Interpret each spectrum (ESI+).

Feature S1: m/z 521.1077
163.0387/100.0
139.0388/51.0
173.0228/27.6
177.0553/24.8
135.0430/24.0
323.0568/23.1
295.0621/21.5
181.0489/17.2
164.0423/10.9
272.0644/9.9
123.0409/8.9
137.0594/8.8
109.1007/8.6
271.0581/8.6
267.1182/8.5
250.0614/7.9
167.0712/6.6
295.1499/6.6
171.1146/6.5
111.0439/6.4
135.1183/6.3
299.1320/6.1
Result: Ion formula probably C27H21O11+. Retention 4.8 min.

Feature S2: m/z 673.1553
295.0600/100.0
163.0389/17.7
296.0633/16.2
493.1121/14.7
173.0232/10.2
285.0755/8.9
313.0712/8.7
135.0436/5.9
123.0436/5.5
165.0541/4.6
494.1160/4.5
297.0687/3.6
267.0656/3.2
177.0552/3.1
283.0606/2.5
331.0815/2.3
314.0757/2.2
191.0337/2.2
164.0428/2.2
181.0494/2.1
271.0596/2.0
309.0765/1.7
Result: Ion C35H29O14+, likely [M+H]+ of C35H28O14; structure open. Retention 4.7 min.
Structure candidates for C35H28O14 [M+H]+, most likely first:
  0.12 O=C(C=Cc1ccc(O)c2c1C(C(=O)OC=Cc1ccc(O)c(O)c1)C(c1ccc(O)c(O)c1)O2)OC(Cc1ccc(O)c(O)c1)C(=O)O (in silico)
  0.88 something else

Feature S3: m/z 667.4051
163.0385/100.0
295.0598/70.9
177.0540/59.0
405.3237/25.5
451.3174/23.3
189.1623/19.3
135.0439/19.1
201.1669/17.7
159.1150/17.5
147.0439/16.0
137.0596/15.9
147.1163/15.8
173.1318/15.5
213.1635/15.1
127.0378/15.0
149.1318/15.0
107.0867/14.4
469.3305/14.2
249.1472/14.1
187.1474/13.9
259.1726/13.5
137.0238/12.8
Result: Ion formula probably C36H59O11+. Retention 4.8 min.

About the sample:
Source given for the study: food metagenome
Instrument: maXis
Extract: ethanol
Material: food and beverage
Method: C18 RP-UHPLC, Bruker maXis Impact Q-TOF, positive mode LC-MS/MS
Data set: Global Foodomics dataset 3500
